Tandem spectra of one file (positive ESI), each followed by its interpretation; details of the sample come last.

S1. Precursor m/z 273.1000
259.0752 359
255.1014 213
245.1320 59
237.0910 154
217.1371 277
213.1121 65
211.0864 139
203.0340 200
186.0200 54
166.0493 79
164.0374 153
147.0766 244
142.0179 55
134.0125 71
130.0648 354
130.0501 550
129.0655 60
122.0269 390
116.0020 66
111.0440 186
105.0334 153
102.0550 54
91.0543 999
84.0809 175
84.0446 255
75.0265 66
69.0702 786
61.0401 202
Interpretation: By mass alone: 147.0766 C5H11N2O3+, 130.0648 C9H8N+, 130.0501 C5H8NO3+, 129.0655 C5H9N2O2+, 111.0440 C6H7O2+, 102.0550 C4H8NO2+, 91.0543 C7H7+, 84.0809 C5H10N+, 84.0446 C4H6NO+, 69.0702 C5H9+. Commonly read as 130.0648 (indole methylene), 91.0543 (benzyl or tropylium), 84.0809 (lysine or pipecolate immonium), though other structures fit. Elutes at 1.5 min.

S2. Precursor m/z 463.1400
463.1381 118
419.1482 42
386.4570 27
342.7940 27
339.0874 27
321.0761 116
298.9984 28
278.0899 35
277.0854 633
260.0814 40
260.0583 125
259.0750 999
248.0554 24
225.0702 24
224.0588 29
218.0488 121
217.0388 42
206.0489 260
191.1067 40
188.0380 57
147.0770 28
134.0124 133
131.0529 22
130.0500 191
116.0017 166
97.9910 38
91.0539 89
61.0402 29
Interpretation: By mass alone: 130.0500 C5H8NO3+, 91.0539 C7H7+. Elutes at 1.7 min.

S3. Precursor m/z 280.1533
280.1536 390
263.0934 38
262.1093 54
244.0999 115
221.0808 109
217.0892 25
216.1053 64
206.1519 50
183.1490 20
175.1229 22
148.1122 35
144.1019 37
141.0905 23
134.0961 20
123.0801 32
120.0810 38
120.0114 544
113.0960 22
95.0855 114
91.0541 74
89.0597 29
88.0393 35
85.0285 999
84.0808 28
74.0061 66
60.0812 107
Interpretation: Best ion formula, uncertain: C15H22NO4+. Likely class: Fatty Acyls. Elutes at 2.2 min.
Peak assignments: 60.0812 C3H10N+ | 85.0285 C4H5O2+ (C11H17NO2 lost) | 91.0541 C7H7+ (C8H15NO4 lost) | 95.0855 C7H11+ (C8H11NO4 lost) | 221.0808 C12H13O4+ (C3H9N lost) | 280.1536 precursor

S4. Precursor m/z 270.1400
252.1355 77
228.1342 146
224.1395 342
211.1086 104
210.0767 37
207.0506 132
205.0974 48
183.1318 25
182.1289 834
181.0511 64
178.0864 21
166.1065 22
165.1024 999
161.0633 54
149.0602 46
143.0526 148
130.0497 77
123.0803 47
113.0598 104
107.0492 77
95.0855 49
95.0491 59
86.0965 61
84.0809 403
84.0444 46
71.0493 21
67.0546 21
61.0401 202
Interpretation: By mass alone: 165.1024 C9H13N2O+. Elutes at 1.9 min.

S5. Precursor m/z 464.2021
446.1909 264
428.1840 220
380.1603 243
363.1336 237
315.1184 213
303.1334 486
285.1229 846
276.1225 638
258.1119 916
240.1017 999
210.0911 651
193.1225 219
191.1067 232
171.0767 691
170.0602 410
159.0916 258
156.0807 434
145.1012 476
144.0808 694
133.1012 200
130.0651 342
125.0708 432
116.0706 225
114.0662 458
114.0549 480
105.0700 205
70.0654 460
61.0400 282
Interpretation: C22H30N3O8+; most likely C22H29N3O8 as [M+H]+. No structure assigned. Elutes at 2.5 min.
Possible structures for C22H29N3O8 [M+H]+ (probability): O=C(CNC(Cc1c[nH]c2ccccc12)C(=O)N1CCCC1C(=O)O)C(O)C(O)C(O)CO (in silico) 0.08 | NC(Cc1cn(C2OC(CO)C(O)C(O)C2O)c2ccccc12)C(=O)N1CCCC1C(=O)O (in silico) 0.03 | something else 0.89
Peak assignments: 70.0654 C4H8N+ | 105.0700 C8H9+ | 114.0549 C5H8NO2+ | 114.0662 C4H8N3O+ | 116.0706 C5H10NO2+ | 125.0708 C6H9N2O+ | 130.0651 C9H8N+ | 133.1012 C10H13+ | 144.0808 C10H10N+ | 145.1012 C11H13+ | 156.0807 C11H10N+ | 159.0916 C10H11N2+ | 170.0602 C11H8NO+ | 171.0767 C7H11N2O3+ | 191.1067 C12H15O2+ | 193.1225 C12H17O2+ | 210.0911 C14H12NO+ | 240.1017 C15H14NO2+ | 258.1119 C15H16NO3+ | 276.1225 C15H18NO4+ (C7H12N2O4 lost) | 285.1229 C16H17N2O3+ (C6H13NO5 lost) | 303.1334 C16H19N2O4+ (C6H11NO4 lost) | 315.1184 C13H19N2O7+ (C9H11NO lost) | 363.1336 C21H19N2O4+ (CH11NO4 lost) | 380.1603 C21H22N3O4+ (CH8O4 lost) | 446.1909 C22H28N3O7+ (H2O lost)

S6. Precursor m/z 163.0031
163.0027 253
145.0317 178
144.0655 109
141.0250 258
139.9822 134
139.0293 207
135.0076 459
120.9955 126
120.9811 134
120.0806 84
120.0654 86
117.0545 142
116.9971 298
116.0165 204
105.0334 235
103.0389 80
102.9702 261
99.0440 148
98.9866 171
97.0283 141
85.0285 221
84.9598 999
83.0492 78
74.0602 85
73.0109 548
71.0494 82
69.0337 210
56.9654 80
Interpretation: Probably not a sample metabolite as such: calcium adduct ion, CaC3H6N3ONa+. Elutes at 1.8 min.

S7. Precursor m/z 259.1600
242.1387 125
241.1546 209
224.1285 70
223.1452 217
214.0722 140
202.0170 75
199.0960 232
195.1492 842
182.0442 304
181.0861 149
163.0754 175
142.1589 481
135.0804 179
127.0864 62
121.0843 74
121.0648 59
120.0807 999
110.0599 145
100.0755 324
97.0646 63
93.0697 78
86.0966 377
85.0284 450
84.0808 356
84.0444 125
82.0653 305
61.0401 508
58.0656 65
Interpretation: By mass alone: 142.1589 C9H20N+, 127.0864 C6H11N2O+, 110.0599 C6H8NO+, 100.0755 C5H10NO+, 86.0966 C5H12N+, 84.0808 C5H10N+, 84.0444 C4H6NO+, 82.0653 C5H8N+, 58.0656 C3H8N+. Commonly read as 86.0966 (leucine or isoleucine immonium), 84.0808 (lysine or pipecolate immonium), though other structures fit. Elutes at 1.9 min.

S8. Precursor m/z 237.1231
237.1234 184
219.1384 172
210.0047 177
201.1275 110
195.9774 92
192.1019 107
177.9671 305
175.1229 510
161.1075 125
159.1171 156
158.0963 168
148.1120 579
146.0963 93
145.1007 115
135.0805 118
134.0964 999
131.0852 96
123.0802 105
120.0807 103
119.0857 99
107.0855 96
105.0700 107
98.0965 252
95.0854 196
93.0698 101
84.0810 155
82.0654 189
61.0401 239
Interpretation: C12H17N2O3+; most likely C12H16N2O3 as [M+H]+. No structure assigned. Elutes at 2.4 min.
Peak assignments: 82.0654 C5H8N+ (C7H9NO3 lost) | 84.0810 C5H10N+ (C7H7NO3 lost) | 93.0698 C7H9+ (C5H8N2O3 lost) | 95.0854 C7H11+ (C5H6N2O3 lost) | 98.0965 C6H12N+ (C6H5NO3 lost) | 105.0700 C8H9+ (C4H8N2O3 lost) | 107.0855 C8H11+ (C4H6N2O3 lost) | 119.0857 C9H11+ (C3H6N2O3 lost) | 120.0807 C8H10N+ (C4H7NO3 lost) | 123.0802 C8H11O+ (C4H6N2O2 lost) | 131.0852 C10H11+ (C2H6N2O3 lost) | 134.0964 C9H12N+ (C3H5NO3 lost) | 135.0805 C9H11O+ (C3H6N2O2 lost) | 145.1007 C11H13+ (CH4N2O3 lost) | 146.0963 C10H12N+ (C2H5NO3 lost) | 148.1120 C10H14N+ (C2H3NO3 lost) | 158.0963 C11H12N+ (CH5NO3 lost) | 161.1075 C10H13N2+ (C2H4O3 lost) | 175.1229 C11H15N2+ (CH2O3 lost) | 192.1019 C11H14NO2+ (CH3NO lost) | 237.1234 precursor

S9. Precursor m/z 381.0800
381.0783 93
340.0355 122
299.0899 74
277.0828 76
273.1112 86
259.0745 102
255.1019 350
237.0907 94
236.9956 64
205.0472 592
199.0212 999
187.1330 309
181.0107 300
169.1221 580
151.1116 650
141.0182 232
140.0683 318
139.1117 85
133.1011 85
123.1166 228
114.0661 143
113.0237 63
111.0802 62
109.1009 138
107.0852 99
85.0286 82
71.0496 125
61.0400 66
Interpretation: Best ion formula, uncertain: C15H18NaO10+. This scan alone may not settle the call. Elutes at 1.8 min.
Peak assignments: 71.0496 C4H7O+ | 85.0286 C4H5O2+ | 107.0852 C8H11+ | 109.1009 C8H13+ | 111.0802 C7H11O+ | 113.0237 C5H5O3+ | 123.1166 C9H15+ | 133.1011 C10H13+ | 139.1117 C9H15O+ | 141.0182 C6H5O4+ | 151.1116 C10H15O+ | 181.0107 C6H6NaO5+ | 199.0212 C6H8NaO6+ (C9H10O4 lost) | 205.0472 C9H10NaO4+ (C6H8O6 lost) | 381.0783 precursor

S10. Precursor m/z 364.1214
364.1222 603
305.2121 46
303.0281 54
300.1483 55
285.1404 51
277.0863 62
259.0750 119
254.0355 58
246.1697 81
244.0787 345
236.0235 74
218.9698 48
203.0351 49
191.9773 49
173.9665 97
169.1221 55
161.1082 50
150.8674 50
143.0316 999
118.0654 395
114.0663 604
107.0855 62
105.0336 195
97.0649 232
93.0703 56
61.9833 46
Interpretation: Best ion formula, uncertain: C12H23NNaO10+. Another ion of the same compound would help confirm this. Elutes at 1.4 min.
Peak assignments: 93.0703 C7H9+ | 97.0649 C6H9O+ | 105.0336 C7H5O+ | 107.0855 C8H11+ | 118.0654 C8H8N+ | 143.0316 C4H8NaO4+ | 169.1221 C10H17O2+ (C2H6NNaO8 lost) | 173.9665 C4NO7+ (C8H23NaO3 lost) | 191.9773 C4H2NO8+ (C8H21NaO2 lost) | 244.0787 C8H15NNaO6+ (C4H8O4 lost) | 364.1222 precursor

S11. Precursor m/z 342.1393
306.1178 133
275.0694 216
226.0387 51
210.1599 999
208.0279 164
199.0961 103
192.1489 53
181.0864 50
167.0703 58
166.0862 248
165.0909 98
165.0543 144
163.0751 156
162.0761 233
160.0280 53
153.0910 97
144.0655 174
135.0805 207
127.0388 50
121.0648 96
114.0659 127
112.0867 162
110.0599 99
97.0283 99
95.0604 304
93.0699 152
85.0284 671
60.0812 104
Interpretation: C12H24NO10+; most likely C12H23NO10 as [M+H]+. No structure assigned. This scan alone may not settle the call. Elutes at 2.1 min.
Possible structures for C12H23NO10 [M+H]+ (probability): Trehalosamine, NC1C(OC2OC(CO)C(O)C(O)C2O)OC(CO)C(O)C1O 0.12 | 3-trehalosamine, NC1C(O)C(CO)OC(OC2OC(CO)C(O)C(O)C2O)C1O 0.10 | NCC1OC(OC2OC(CO)C(O)C(O)C2O)C(O)C(O)C1O 0.05 | something else 0.73
Peak assignments: 60.0812 C3H10N+ | 85.0284 C4H5O2+ | 93.0699 C7H9+ | 97.0283 C5H5O2+ | 110.0599 C6H8NO+ | 121.0648 C8H9O+ | 127.0388 C6H7O3+ | 135.0805 C9H11O+ | 144.0655 C6H10NO3+ (C6H14O7 lost) | 153.0910 C9H13O2+ (C3H11NO8 lost) | 162.0761 C6H12NO4+ (C6H12O6 lost) | 163.0751 C10H11O2+ (C2H13NO8 lost) | 165.0543 C9H9O3+ (C3H15NO7 lost) | 165.0909 C10H13O2+ (C2H11NO8 lost) | 166.0862 C9H12NO2+ (C3H12O8 lost) | 167.0703 C9H11O3+ (C3H13NO7 lost) | 181.0864 C10H13O3+ (C2H11NO7 lost) | 199.0961 C10H15O4+ (C2H9NO6 lost) | 306.1178 C12H20NO8+ (2 H2O lost)

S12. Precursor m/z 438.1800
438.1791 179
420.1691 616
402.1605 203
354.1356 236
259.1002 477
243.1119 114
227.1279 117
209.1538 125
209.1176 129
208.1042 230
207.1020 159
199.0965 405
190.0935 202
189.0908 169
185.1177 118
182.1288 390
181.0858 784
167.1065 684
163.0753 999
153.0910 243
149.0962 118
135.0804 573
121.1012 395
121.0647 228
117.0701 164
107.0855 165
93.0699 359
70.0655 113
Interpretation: Losses from the precursor: H2O to 420.1691, 2 H2O to 402.1605. By mass alone: 149.0962 C10H13O+, 135.0804 C9H11O+, 121.1012 C9H13+, 121.0647 C8H9O+, 117.0701 C9H9+, 107.0855 C8H11+, 93.0699 C7H9+, 70.0655 C4H8N+. Elutes at 2.5 min.

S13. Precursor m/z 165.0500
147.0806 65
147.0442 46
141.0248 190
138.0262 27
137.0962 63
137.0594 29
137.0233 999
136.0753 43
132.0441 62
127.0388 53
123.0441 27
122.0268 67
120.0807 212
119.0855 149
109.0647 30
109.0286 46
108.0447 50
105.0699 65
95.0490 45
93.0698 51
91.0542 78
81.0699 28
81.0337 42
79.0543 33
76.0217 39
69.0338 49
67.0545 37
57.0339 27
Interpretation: By mass alone: 105.0699 C8H9+, 91.0542 C7H7+. Elutes at 2.1 min.

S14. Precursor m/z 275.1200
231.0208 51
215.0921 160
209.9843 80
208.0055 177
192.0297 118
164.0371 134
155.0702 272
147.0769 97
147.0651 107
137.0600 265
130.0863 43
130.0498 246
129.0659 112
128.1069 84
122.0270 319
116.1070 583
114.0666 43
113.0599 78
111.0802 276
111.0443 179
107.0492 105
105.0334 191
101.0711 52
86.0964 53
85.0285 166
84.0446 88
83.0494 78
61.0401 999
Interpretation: By mass alone: 147.0769 C5H11N2O3+, 147.0651 C6H11O4+, 116.1070 C6H14NO+, 111.0802 C7H11O+, 107.0492 C7H7O+, 101.0711 C4H9N2O+, 86.0964 C5H12N+, 84.0446 C4H6NO+, 83.0494 C5H7O+. Elutes at 1.4 min.

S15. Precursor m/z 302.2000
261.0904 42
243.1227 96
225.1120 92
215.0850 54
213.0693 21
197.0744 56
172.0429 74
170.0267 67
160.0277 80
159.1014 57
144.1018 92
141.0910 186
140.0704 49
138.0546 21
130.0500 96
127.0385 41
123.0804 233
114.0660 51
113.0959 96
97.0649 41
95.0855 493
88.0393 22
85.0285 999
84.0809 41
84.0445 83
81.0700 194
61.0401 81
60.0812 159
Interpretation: By mass alone: 123.0804 C8H11O+, 114.0660 C4H8N3O+, 113.0959 C7H13O+, 95.0855 C7H11+, 85.0285 C4H5O2+, 84.0445 C4H6NO+, 81.0700 C6H9+, 60.0812 C3H10N+. Commonly read as 85.0285 (the acylcarnitine marker), though other structures fit. Elutes at 1.7 min.

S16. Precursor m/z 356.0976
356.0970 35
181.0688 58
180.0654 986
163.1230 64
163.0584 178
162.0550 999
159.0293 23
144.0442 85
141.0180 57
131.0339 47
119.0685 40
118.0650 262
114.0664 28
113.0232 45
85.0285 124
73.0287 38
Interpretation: C15H18NO9+; most likely C15H17NO9 as [M+H]+. No structure assigned. Likely class: Organooxygen compounds. Elutes at 2.4 min.
Peak assignments: 85.0285 C4H5O2+ | 113.0232 C5H5O3+ | 118.0650 C8H8N+ | 131.0339 C5H7O4+ | 141.0180 C6H5O4+ | 144.0442 C9H6NO+ | 162.0550 C9H8NO2+ (C6H10O7 lost) | 180.0654 C9H10NO3+ (C6H8O6 lost) | 356.0970 precursor

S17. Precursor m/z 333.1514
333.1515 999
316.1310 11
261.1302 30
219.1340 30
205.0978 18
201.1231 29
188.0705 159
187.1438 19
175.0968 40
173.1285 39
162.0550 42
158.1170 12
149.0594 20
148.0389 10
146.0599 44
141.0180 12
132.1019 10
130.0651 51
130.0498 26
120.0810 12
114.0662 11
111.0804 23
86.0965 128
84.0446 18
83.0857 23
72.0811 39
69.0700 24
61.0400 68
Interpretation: By mass alone: 173.1285 C8H17N2O2+, 132.1019 C6H14NO2+, 130.0651 C9H8N+, 130.0498 C5H8NO3+, 120.0810 C8H10N+, 114.0662 C4H8N3O+, 111.0804 C7H11O+, 86.0965 C5H12N+, 84.0446 C4H6NO+, 83.0857 C6H11+, 72.0811 C4H10N+, 69.0700 C5H9+. Commonly read as 130.0651 (indole methylene), 86.0965 (leucine or isoleucine immonium), though other structures fit. Elutes at 2.2 min.

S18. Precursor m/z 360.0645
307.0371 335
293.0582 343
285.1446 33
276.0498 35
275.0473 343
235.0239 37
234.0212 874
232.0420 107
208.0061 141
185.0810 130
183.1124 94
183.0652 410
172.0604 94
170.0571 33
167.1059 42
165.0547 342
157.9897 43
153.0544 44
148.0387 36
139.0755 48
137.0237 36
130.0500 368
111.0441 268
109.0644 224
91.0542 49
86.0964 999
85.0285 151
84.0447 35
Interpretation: Tentative formulas, best first: C16H14N3O5S+ (score 0.79, explains 95%). Top candidate: [M+H]+ of C16H13N3O5S. Assuming C16H14N3O5S+: fragments: 307.0371 C13H11N2O5S+, 293.0582 C13H13N2O4S+, 275.0473 C13H11N2O3S+, 234.0212 C11H8NO3S+, 232.0420 C12H10NO2S+, 208.0061 C9H6NO3S+, 165.0547 C9H9O3+, 157.9897 C5H4NO3S+, 153.0544 C8H9O3+, 130.0500 C5H8NO3+, 111.0441 C6H7O2+, 109.0644 C7H9O+, 91.0542 C7H7+, 85.0285 C4H5O2+. Elutes at 1.7 min.

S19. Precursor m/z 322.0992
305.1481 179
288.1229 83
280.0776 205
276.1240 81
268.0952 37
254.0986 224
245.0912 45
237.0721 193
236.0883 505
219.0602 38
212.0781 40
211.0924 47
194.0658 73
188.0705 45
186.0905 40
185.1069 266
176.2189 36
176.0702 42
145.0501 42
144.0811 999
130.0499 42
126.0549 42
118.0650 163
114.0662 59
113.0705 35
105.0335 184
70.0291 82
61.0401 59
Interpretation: By mass alone: 144.0811 C10H10N+, 118.0650 C8H8N+, 114.0662 C4H8N3O+, 70.0291 C3H4NO+. Elutes at 1.4 min.

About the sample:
Organism: Homo sapiens
Mass spectrometer: Q Exactive
Preparation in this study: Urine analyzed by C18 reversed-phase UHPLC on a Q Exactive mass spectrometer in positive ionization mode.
Method: C18 RP-UHPLC positive mode, Q Exactive
Clinical group: type 1 diabetes
Material: urine
Data set: SEED Grants - - Urine
Repository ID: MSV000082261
